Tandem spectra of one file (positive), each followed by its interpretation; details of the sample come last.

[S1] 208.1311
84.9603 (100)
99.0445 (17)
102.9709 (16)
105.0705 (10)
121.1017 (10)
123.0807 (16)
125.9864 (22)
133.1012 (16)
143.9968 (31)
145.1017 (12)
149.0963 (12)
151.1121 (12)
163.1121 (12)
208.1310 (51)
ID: By mass alone: 99.0445 C5H7O2+. Retention 186 s.

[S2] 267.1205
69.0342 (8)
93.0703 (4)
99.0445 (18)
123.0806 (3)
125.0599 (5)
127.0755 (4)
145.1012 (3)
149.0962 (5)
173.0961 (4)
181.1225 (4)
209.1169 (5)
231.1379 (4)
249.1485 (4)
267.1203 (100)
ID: Ion formula probably C12H20NaO5+. Estimated probability 0.56. Retention 187 s.
Assigned peaks: 69.0342 = C4H5O+ | 93.0703 = C7H9+ | 99.0445 = C5H7O2+ | 123.0806 = C8H11O+ | 125.0599 = C7H9O2+ | 127.0755 = C7H11O2+ | 145.1012 = C11H13+ | 149.0962 = C10H13O+ | 173.0961 = C12H13O+ (H7NaO4 lost) | 181.1225 = C11H17O2+ (CH3NaO3 lost) | 209.1169 = C12H17O3+ (H3NaO2 lost) | 267.1203 = C12H20NaO5+ (precursor)

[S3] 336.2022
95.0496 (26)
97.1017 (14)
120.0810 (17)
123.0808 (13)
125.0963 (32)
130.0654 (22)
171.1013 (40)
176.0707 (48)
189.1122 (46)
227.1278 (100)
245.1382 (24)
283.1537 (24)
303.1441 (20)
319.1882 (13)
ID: Composition C15H30NO7+; not identified further. A better scan would help confirm this. Estimated probability 0.97. Retention 187 s.
Assigned peaks: 95.0496 = C6H7O+ | 97.1017 = C7H13+ | 123.0808 = C8H11O+ | 125.0963 = C8H13O+ | 171.1013 = C9H15O3+ | 176.0707 = C10H10NO2+ | 189.1122 = C9H17O4+ | 227.1278 = C12H19O4+ | 245.1382 = C12H21O5+ (C3H9NO2 lost)

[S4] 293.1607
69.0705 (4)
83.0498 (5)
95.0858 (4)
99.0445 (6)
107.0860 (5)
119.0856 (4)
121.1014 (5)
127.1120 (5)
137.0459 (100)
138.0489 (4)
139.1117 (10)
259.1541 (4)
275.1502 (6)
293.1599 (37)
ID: Ranked ion formulas (unconfirmed): C14H21N4O3+ 0.78. The first would be C14H20N4O3 as [M+H]+. If C14H21N4O3+: peaks explained: 275.1502 C14H19N4O2+, 139.1117 C9H15O+, 137.0459 C5H5N4O+, 127.1120 C8H15O+, 121.1014 C9H13+, 119.0856 C9H11+, 107.0860 C8H11+, 99.0445 C5H7O2+, 83.0498 C5H7O+, 69.0705 C5H9+. Retention 188 s.

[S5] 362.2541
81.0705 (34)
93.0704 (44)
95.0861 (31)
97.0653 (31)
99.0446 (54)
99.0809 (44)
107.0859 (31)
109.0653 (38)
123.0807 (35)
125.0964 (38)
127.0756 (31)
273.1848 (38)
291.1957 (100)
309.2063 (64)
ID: Ion formula probably C18H36NO6+. Estimated probability 0.61. Retention 188 s.
Assigned peaks: 81.0705 = C6H9+ | 93.0704 = C7H9+ | 95.0861 = C7H11+ | 97.0653 = C6H9O+ | 99.0446 = C5H7O2+ | 99.0809 = C6H11O+ | 107.0859 = C8H11+ | 109.0653 = C7H9O+ | 123.0807 = C8H11O+ | 125.0964 = C8H13O+ | 127.0756 = C7H11O2+ | 273.1848 = C18H25O2+ (H11NO4 lost) | 291.1957 = C18H27O3+ (H9NO3 lost) | 309.2063 = C18H29O4+ (2 H2O + NH3 lost)

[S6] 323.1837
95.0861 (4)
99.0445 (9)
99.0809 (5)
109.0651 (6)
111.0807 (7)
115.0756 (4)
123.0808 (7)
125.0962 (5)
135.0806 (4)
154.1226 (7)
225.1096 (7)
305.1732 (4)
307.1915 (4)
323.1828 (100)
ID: Neutral losses: H2O to 305.1732. By mass alone: 135.0806 C9H11O+, 125.0962 C8H13O+, 123.0808 C8H11O+, 115.0756 C6H11O2+, 111.0807 C7H11O+, 109.0651 C7H9O+, 99.0809 C6H11O+, 99.0445 C5H7O2+, 95.0861 C7H11+. Retention 189 s.

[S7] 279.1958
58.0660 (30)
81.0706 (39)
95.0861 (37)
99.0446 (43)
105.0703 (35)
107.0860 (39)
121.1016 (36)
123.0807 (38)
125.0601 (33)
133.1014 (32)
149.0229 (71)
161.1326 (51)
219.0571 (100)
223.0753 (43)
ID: Ion C17H27O3+, likely [M+H]+ of C17H26O3; structure open. Estimated probability 0.84. Retention 189 s.
Assigned peaks: 81.0706 = C6H9+ | 95.0861 = C7H11+ | 99.0446 = C5H7O2+ | 105.0703 = C8H9+ | 107.0860 = C8H11+ | 121.1016 = C9H13+ | 123.0807 = C8H11O+ | 125.0601 = C7H9O2+ | 133.1014 = C10H13+ | 161.1326 = C12H17+

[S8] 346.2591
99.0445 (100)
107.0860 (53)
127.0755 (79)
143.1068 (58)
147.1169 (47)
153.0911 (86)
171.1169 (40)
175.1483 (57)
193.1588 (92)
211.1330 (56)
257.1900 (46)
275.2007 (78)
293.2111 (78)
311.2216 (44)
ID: Ion C18H36NO5+, likely [M+NH4]+ of C18H32O5; structure open. Estimated probability 0.86. Retention 190 s.
Assigned peaks: 99.0445 = C5H7O2+ | 107.0860 = C8H11+ | 127.0755 = C7H11O2+ | 143.1068 = C8H15O2+ | 147.1169 = C11H15+ | 153.0911 = C9H13O2+ | 171.1169 = C13H15+ | 175.1483 = C13H19+ | 257.1900 = C18H25O+ (H11NO4 lost) | 275.2007 = C18H27O2+ (H9NO3 lost) | 293.2111 = C18H29O3+ (2 H2O + NH3 lost)

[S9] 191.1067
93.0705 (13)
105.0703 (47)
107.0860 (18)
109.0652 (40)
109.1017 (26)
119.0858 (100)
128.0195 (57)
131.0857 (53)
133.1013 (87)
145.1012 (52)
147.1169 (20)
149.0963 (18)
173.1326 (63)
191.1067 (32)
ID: Ion C12H15O2+, likely [M+H]+ of C12H14O2; structure open. Estimated probability 0.77. Retention 190 s.
Assigned peaks: 93.0705 = C7H9+ (C5H6O2 lost) | 105.0703 = C8H9+ (C4H6O2 lost) | 107.0860 = C8H11+ (C4H4O2 lost) | 109.0652 = C7H9O+ (C5H6O lost) | 109.1017 = C8H13+ (C4H2O2 lost) | 119.0858 = C9H11+ (C3H4O2 lost) | 131.0857 = C10H11+ (C2H4O2 lost) | 133.1013 = C10H13+ (C2H2O2 lost) | 145.1012 = C11H13+ (CH2O2 lost) | 147.1169 = C11H15+ (CO2 lost) | 149.0963 = C10H13O+ (C2H2O lost) | 191.1067 = C12H15O2+ (precursor)

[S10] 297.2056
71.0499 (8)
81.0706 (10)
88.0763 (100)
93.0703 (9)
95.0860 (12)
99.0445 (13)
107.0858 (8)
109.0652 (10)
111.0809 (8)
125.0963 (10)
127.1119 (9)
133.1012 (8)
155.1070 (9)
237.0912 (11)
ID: Composition C17H29O4+; not identified further. A better scan would help confirm this. Some main peaks are unassigned, so the spectrum may be mixed. Retention 190 s.

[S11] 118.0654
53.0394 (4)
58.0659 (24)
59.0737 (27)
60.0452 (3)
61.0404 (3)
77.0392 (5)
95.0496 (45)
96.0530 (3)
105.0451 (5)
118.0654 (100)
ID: Composition C8H8N+; not identified further. Retention 191 s.

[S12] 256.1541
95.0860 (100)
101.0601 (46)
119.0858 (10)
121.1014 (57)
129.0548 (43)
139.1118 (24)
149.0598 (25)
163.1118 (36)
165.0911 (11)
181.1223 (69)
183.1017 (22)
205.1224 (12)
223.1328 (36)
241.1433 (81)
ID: Ion C13H22NO4+, likely [M+NH4]+ of C13H18O4; structure open. Likely class: Benzene and substituted derivatives. Estimated probability 0.79. Retention 192 s.
Assigned peaks: 95.0860 = C7H11+ | 101.0601 = C5H9O2+ | 119.0858 = C9H11+ | 121.1014 = C9H13+ | 129.0548 = C6H9O3+ | 139.1118 = C9H15O+ | 163.1118 = C11H15O+ (C2H7NO3 lost) | 165.0911 = C10H13O2+ (C3H9NO2 lost) | 181.1223 = C11H17O2+ (C2H5NO2 lost) | 183.1017 = C10H15O3+ (C3H7NO lost)
Structure candidates for C13H18O4 [M+NH4]+, most likely first: 2-(2-ethoxyethoxy)ethyl benzoate, CCOCCOCCOC(=O)c1ccccc1 (7%) | 2-tert-butylperoxyethyl benzoate, CC(C)(C)OOCCOC(=O)c1ccccc1 (3%) | none of these (90%)

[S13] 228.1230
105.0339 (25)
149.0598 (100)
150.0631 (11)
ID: Likely 2-(2-Hydroxyethoxy)ethyl benzoate, O=C(OCCOCCO)c1ccccc1 (C11H14O4, [M+NH4]+). Likely class: Benzene and substituted derivatives. Estimated probability 0.82. Retention 192 s.
Assigned peaks: 105.0339 = C7H5O+ benzoyl | 149.0598 = C9H9O2+ (C2H9NO2 lost)
Structure candidates for C11H14O4 [M+NH4]+, most likely first: 2-(2-Hydroxyethoxy)ethyl benzoate, O=C(OCCOCCO)c1ccccc1 (82%) | none of these (18%)

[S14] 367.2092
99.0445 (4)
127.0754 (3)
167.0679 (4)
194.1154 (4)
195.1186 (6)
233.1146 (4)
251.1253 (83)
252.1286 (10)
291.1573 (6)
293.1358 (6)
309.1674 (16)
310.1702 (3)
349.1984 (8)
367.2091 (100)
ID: Probably not a sample metabolite as such: magnesium adduct ion, MgC16H36O5Cl+. Estimated probability 0.67. Retention 192 s.

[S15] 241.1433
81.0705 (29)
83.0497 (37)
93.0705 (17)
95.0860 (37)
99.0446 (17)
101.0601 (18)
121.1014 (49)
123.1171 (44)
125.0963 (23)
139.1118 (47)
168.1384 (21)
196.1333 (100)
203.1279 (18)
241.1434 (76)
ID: Ion formula probably C13H21O4+. Estimated probability 0.87. Retention 192 s.
Assigned peaks: 81.0705 = C6H9+ | 83.0497 = C5H7O+ | 93.0705 = C7H9+ | 95.0860 = C7H11+ | 99.0446 = C5H7O2+ | 101.0601 = C5H9O2+ | 121.1014 = C9H13+ | 123.1171 = C9H15+ | 125.0963 = C8H13O+ | 139.1118 = C9H15O+ | 203.1279 = C10H19O4+ (C3H2 lost) | 241.1434 = C13H21O4+ (precursor)
Structure candidates for C13H20O4 [M+H]+, most likely first: bis(prop-2-enyl) heptanedioate, C=CCOC(=O)CCCCCC(=O)OCC=C (4%) | C#CCOC(=O)CCCCCCCCC(=O)O (in silico) (3%) | 9-acetyloxynona-2,7-dienyl acetate, CC(=O)OCC=CCCCC=CCOC(C)=O (3%) | none of these (90%)

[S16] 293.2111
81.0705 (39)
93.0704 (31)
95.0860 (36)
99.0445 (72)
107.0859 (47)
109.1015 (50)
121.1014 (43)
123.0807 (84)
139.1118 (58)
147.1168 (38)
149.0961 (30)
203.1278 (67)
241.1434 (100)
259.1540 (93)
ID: Composition C18H29O3+; not identified further. Estimated probability 1.00. Retention 193 s.
Assigned peaks: 81.0705 = C6H9+ | 93.0704 = C7H9+ | 95.0860 = C7H11+ | 99.0445 = C5H7O2+ | 107.0859 = C8H11+ | 109.1015 = C8H13+ | 121.1014 = C9H13+ | 123.0807 = C8H11O+ | 139.1118 = C9H15O+ | 147.1168 = C11H15+ | 149.0961 = C10H13O+

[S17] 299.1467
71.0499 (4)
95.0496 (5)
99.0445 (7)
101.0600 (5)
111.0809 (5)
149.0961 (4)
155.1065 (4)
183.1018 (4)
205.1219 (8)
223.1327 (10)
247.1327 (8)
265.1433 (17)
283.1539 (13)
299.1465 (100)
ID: Composition C13H24NaO6+; not identified further. Another ion of the same compound would help confirm this. Estimated probability 0.93. Retention 193 s.
Assigned peaks: 71.0499 = C4H7O+ | 95.0496 = C6H7O+ | 99.0445 = C5H7O2+ | 101.0600 = C5H9O2+ | 111.0809 = C7H11O+ | 149.0961 = C10H13O+ | 155.1065 = C9H15O2+ | 183.1018 = C10H15O3+ | 223.1327 = C13H19O3+ (H5NaO3 lost) | 299.1465 = C13H24NaO6+ (precursor)

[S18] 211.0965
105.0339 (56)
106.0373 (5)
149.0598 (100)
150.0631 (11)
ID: Likely 2-(2-Hydroxyethoxy)ethyl benzoate, O=C(OCCOCCO)c1ccccc1 (C11H14O4, [M+H]+). Likely class: Benzene and substituted derivatives. Estimated probability 0.76. Retention 193 s.
Assigned peaks: 105.0339 = C7H5O+ benzoyl | 149.0598 = C9H9O2+ (C2H6O2 lost)
Structure candidates for C11H14O4 [M+H]+, most likely first: 2-(2-Hydroxyethoxy)ethyl benzoate, O=C(OCCOCCO)c1ccccc1 (76%) | none of these (24%)

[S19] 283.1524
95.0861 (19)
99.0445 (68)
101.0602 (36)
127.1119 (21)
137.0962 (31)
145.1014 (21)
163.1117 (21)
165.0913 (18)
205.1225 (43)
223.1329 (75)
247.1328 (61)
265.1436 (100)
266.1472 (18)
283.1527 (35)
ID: Neutral losses: H2O to 265.1436, 2 H2O to 247.1328, C2H4O2 to 223.1329. By mass alone: 145.1014 C11H13+, 137.0962 C9H13O+, 127.1119 C8H15O+, 101.0602 C5H9O2+, 99.0445 C5H7O2+, 95.0861 C7H11+. Retention 194 s.

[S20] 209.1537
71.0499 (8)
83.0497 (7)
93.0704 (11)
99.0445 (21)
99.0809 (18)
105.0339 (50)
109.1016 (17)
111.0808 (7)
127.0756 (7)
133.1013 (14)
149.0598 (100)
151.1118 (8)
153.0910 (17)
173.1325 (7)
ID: Ion C13H21O2+, likely [M+H]+ of C13H20O2; structure open. Estimated probability 0.84. Retention 195 s.
Assigned peaks: 71.0499 = C4H7O+ | 83.0497 = C5H7O+ | 93.0704 = C7H9+ | 99.0445 = C5H7O2+ | 99.0809 = C6H11O+ | 105.0339 = C7H5O+ | 109.1016 = C8H13+ | 111.0808 = C7H11O+ (C6H10O lost) | 127.0756 = C7H11O2+ (C6H10 lost) | 133.1013 = C10H13+ (C3H8O2 lost) | 151.1118 = C10H15O+ (C3H6O lost) | 153.0910 = C9H13O2+ (C4H8 lost) | 173.1325 = C13H17+ (2 H2O lost)
Structure candidates for C13H20O2 [M+H]+, most likely first: CC(=O)C=CC12OC1(C)CCCC2(C)C (13%) | CC1=CC(=O)CC(C)(C)C1C=CC(C)O (6%) | none of these (81%)

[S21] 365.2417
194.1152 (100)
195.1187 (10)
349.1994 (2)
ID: Ion formula probably C18H34N2NaO4+. A better scan would help confirm this. Estimated probability 0.79. Retention 196 s.
Assigned peaks: 194.1152 = C9H17NNaO2+

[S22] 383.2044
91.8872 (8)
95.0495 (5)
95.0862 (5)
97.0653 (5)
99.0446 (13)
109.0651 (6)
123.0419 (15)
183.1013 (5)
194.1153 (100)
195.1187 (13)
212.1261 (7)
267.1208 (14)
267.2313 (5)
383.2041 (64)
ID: Ion C18H32NaO7+, likely [M+Na]+ of C18H32O7; structure open. Another ion of the same compound would help confirm this. Estimated probability 0.84. Retention 197 s.
Assigned peaks: 95.0495 = C6H7O+ | 95.0862 = C7H11+ | 97.0653 = C6H9O+ | 99.0446 = C5H7O2+ | 109.0651 = C7H9O+ | 123.0419 = C5H8NaO2+ | 183.1013 = C10H15O3+ | 267.1208 = C12H20NaO5+ | 267.2313 = C15H32NaO2+ | 383.2041 = C18H32NaO7+ (precursor)

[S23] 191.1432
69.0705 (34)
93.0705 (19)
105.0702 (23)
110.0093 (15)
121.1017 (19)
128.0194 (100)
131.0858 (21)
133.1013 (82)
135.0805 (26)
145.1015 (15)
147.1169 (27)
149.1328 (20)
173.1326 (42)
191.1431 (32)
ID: Composition C13H19O+; not identified further. Estimated probability 0.99. Retention 199 s.
Assigned peaks: 69.0705 = C5H9+ | 93.0705 = C7H9+ (C6H10O lost) | 105.0702 = C8H9+ (C5H10O lost) | 121.1017 = C9H13+ (C4H6O lost) | 131.0858 = C10H11+ (C3H8O lost) | 133.1013 = C10H13+ (C3H6O lost) | 135.0805 = C9H11O+ (C4H8 lost) | 145.1015 = C11H13+ (C2H6O lost) | 147.1169 = C11H15+ (C2H4O lost) | 149.1328 = C11H17+ (C2H2O lost) | 173.1326 = C13H17+ (H2O lost) | 191.1431 = C13H19O+ (precursor)

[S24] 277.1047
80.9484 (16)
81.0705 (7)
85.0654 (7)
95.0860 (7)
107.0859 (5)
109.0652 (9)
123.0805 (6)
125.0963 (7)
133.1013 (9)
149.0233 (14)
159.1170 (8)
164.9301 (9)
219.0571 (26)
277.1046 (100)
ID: Composition C13H18NaO5+; not identified further. Another ion of the same compound would help confirm this. Estimated probability 0.97. Retention 199 s.
Assigned peaks: 81.0705 = C6H9+ | 85.0654 = C5H9O+ | 95.0860 = C7H11+ | 107.0859 = C8H11+ | 109.0652 = C7H9O+ | 123.0805 = C8H11O+ | 125.0963 = C8H13O+ | 133.1013 = C10H13+ | 149.0233 = C8H5O3+ | 159.1170 = C12H15+ | 277.1046 = C13H18NaO5+ (precursor)

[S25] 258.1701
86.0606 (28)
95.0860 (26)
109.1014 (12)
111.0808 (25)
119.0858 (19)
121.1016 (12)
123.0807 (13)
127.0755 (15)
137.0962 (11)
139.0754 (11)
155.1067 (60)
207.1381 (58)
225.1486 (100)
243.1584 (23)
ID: Composition C13H24NO4+; not identified further. Estimated probability 0.97. Retention 199 s.
Assigned peaks: 86.0606 = C4H8NO+ | 95.0860 = C7H11+ | 109.1014 = C8H13+ | 111.0808 = C7H11O+ | 119.0858 = C9H11+ | 121.1016 = C9H13+ | 123.0807 = C8H11O+ | 127.0755 = C7H11O2+ | 137.0962 = C9H13O+ | 139.0754 = C8H11O2+ | 155.1067 = C9H15O2+

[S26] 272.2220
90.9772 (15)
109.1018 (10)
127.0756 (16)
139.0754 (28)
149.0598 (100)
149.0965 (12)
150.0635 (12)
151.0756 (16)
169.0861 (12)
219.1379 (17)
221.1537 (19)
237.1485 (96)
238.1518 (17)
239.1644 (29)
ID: Ion formula probably C15H30NO3+. Some main peaks are unassigned, so the spectrum may be mixed. Retention 200 s.

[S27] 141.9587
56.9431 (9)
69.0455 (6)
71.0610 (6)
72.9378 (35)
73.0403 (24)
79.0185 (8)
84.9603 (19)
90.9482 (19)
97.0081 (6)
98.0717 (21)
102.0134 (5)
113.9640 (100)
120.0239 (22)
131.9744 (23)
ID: Probably not a sample metabolite as such: iron adduct ion, FeC3H4NO2+. Estimated probability 0.97. Retention 200 s.

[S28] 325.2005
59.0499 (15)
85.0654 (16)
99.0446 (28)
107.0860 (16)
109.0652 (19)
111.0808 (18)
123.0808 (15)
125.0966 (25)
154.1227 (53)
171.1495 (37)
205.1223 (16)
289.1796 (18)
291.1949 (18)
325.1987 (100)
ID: Neutral losses: 2 H2O to 289.1796. By mass alone: 171.1495 C9H19N2O+, 154.1227 C9H16NO+, 125.0966 C8H13O+, 123.0808 C8H11O+, 111.0808 C7H11O+, 109.0652 C7H9O+, 107.0860 C8H11+, 99.0446 C5H7O2+, 85.0654 C5H9O+. Retention 201 s.

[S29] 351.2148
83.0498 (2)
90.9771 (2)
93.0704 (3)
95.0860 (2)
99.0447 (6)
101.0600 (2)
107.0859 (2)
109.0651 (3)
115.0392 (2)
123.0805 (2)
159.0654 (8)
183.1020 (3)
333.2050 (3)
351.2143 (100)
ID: Ion formula probably C18H32NaO5+. Another ion of the same compound would help confirm this. Estimated probability 0.71. Retention 202 s.
Assigned peaks: 83.0498 = C5H7O+ | 93.0704 = C7H9+ | 95.0860 = C7H11+ | 99.0447 = C5H7O2+ | 101.0600 = C5H9O2+ | 107.0859 = C8H11+ | 109.0651 = C7H9O+ | 115.0392 = C5H7O3+ | 123.0805 = C8H11O+ | 159.0654 = C7H11O4+ | 183.1020 = C10H15O3+ | 333.2050 = C18H30NaO4+ (H2O lost) | 351.2143 = C18H32NaO5+ (precursor)

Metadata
Organism listed for the study: Homo sapiens
Acquired on: Q Exactive
Study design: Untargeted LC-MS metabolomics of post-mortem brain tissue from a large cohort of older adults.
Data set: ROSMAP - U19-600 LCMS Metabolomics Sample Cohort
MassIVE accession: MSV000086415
